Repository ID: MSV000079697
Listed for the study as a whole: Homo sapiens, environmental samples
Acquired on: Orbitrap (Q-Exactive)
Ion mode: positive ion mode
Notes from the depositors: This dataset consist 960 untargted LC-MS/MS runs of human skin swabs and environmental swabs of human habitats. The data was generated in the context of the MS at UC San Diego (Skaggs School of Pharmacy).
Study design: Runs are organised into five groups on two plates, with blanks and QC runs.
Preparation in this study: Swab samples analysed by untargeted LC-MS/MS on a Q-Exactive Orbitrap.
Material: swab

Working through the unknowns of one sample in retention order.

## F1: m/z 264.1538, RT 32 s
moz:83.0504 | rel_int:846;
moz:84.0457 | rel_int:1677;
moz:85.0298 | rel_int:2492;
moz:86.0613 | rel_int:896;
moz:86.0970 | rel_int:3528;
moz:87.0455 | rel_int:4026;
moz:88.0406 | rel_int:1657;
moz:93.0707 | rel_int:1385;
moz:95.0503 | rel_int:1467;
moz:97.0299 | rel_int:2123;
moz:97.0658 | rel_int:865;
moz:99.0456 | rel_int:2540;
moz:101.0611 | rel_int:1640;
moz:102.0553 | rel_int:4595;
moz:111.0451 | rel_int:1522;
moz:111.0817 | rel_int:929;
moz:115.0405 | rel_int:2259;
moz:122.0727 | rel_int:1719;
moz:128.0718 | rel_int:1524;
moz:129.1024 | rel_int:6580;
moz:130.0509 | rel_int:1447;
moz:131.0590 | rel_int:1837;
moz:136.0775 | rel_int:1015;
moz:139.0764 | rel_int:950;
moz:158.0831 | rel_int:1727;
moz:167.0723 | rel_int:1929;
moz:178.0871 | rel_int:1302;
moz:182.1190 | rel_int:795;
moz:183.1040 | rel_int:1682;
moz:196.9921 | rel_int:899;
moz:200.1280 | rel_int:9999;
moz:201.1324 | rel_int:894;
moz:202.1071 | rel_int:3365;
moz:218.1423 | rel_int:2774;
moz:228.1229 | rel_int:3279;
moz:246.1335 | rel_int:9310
Fragments with one fitting formula: 129.1024 C6H13N2O+, 102.0553 C4H8NO2+, 86.0970 C5H12N+.

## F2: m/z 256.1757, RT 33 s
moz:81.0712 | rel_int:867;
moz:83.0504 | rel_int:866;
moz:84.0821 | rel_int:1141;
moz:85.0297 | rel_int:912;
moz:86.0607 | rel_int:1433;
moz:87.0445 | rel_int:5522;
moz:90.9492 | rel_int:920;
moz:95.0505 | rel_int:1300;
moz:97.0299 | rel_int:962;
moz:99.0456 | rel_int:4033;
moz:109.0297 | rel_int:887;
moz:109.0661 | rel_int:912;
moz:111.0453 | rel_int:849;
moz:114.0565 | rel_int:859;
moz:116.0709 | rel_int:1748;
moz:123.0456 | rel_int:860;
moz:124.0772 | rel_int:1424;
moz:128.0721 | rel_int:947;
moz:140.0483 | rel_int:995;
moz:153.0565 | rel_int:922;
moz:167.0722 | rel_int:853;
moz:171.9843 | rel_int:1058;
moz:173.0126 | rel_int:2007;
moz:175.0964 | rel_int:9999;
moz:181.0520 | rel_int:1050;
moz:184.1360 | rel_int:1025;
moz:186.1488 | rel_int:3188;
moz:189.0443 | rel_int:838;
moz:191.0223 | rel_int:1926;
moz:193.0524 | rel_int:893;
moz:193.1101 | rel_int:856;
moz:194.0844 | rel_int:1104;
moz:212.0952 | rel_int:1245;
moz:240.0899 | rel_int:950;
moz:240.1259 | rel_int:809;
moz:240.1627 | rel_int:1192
Best ion formula, uncertain: C10H26NO6+. A better scan would help confirm this.

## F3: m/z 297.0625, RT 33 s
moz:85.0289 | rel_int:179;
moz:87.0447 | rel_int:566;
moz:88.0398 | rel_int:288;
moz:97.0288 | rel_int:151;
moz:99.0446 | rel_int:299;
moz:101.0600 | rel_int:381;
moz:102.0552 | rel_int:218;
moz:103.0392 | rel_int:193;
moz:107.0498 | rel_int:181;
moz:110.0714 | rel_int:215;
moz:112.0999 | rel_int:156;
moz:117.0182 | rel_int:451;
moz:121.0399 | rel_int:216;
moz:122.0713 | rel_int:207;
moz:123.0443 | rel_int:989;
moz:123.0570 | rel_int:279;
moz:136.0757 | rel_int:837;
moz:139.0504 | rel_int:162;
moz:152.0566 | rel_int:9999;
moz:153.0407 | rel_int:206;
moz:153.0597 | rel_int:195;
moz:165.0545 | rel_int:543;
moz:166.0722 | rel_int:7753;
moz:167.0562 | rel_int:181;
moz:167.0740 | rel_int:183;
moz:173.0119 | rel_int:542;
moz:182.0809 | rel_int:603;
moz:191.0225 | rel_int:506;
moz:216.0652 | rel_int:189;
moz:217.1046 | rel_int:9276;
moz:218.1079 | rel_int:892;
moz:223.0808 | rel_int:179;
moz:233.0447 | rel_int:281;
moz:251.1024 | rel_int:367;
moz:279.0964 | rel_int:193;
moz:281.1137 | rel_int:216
Fragments with one fitting formula: 166.0722 C6H8N5O+, 136.0757 C8H10NO+, 123.0443 C7H7O2+, 87.0447 C4H7O2+.

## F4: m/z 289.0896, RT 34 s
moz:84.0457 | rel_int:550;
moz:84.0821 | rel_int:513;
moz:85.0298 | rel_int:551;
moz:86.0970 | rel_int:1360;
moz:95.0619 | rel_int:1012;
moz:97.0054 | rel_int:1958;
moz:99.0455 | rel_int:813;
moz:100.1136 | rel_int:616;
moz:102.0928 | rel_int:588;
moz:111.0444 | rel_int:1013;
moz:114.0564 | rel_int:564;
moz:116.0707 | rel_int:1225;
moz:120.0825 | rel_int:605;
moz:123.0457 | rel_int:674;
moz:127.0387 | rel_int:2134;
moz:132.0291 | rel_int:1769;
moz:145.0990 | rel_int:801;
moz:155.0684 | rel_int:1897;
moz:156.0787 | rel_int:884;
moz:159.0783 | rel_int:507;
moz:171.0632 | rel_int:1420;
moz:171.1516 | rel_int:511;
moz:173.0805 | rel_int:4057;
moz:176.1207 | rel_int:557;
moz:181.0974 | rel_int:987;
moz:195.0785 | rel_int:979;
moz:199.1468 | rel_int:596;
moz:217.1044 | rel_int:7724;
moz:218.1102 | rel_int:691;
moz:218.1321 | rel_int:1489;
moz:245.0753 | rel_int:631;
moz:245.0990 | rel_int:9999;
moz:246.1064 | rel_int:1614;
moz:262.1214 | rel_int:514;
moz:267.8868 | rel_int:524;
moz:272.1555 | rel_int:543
Fragments with one fitting formula: 116.0707 C5H10NO2+, 111.0444 C6H7O2+, 86.0970 C5H12N+.

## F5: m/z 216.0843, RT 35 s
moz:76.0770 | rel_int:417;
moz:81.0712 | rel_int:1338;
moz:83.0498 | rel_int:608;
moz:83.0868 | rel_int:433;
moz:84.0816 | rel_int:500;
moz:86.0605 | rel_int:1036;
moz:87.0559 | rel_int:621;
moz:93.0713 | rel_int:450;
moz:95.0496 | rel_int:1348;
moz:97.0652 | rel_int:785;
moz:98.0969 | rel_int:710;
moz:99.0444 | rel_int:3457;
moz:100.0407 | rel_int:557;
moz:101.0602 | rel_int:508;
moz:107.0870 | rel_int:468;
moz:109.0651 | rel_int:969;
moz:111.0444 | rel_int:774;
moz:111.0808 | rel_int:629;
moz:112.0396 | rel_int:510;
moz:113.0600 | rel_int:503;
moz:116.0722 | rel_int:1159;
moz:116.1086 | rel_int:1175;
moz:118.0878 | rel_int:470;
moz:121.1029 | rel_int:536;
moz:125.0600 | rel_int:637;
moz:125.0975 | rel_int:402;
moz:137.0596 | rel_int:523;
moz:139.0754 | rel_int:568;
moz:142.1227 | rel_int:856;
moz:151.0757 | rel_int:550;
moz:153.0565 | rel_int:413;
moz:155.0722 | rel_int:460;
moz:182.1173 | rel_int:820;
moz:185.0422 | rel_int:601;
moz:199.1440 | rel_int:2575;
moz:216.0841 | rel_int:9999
Mass differences fit CH5N to 185.0422. Fragments with one fitting formula: 101.0602 C5H9O2+, 87.0559 C3H7N2O+, 86.0605 C4H8NO+.

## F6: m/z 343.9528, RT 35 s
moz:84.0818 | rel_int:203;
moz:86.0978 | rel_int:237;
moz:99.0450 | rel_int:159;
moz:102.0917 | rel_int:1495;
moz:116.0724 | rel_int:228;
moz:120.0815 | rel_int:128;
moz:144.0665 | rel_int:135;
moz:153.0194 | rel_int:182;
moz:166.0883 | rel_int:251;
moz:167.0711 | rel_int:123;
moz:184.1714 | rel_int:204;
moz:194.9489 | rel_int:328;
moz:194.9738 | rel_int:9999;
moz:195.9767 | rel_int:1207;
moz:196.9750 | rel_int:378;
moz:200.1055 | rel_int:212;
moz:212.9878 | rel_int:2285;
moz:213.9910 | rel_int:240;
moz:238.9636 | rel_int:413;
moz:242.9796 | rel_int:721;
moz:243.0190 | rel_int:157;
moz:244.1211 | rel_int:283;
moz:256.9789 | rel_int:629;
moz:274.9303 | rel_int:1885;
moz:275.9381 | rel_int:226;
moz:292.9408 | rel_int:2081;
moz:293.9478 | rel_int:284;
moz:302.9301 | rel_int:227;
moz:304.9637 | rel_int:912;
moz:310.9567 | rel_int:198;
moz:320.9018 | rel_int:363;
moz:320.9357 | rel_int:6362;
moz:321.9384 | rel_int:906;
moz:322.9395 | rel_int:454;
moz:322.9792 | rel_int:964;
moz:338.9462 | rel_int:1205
Reads as inorganic or metal-containing ion. (p = 0.65)

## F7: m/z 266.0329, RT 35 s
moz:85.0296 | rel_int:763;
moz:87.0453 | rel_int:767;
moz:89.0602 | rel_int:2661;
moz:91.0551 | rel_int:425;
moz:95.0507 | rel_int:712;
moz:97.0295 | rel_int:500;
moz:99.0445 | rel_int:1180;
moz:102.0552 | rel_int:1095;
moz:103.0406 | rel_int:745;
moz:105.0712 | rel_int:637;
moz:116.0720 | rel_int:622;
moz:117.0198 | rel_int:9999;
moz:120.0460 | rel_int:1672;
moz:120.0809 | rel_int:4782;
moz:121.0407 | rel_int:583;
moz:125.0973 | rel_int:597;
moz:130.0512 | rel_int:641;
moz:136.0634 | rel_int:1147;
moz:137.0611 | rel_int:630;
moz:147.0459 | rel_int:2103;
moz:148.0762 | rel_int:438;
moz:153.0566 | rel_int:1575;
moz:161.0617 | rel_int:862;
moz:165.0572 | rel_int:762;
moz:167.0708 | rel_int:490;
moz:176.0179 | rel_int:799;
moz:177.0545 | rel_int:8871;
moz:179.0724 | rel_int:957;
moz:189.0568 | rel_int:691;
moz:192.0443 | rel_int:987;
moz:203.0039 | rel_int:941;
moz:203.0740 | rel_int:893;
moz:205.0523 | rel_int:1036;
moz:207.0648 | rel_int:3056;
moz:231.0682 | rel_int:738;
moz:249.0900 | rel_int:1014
Fragments with one fitting formula: 102.0552 C4H8NO2+, 99.0445 C5H7O2+, 89.0602 C4H9O2+.

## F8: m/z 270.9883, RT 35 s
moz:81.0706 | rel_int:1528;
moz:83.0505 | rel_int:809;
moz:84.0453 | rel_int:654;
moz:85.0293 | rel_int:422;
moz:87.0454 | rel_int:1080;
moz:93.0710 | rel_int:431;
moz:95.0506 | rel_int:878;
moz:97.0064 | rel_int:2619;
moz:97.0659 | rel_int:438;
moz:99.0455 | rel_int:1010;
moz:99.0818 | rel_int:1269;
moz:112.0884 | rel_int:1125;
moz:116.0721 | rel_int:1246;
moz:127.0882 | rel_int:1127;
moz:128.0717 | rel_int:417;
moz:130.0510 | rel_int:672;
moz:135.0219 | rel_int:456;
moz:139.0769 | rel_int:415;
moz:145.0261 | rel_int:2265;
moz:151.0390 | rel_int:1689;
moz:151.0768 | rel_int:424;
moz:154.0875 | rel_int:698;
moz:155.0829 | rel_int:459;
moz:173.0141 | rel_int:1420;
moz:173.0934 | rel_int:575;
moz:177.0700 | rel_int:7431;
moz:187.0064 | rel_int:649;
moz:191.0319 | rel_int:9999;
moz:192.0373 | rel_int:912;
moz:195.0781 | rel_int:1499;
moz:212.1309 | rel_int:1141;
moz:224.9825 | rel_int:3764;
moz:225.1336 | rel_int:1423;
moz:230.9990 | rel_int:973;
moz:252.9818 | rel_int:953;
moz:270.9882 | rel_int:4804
Best ion formula, uncertain: C8H8NaO7S+.
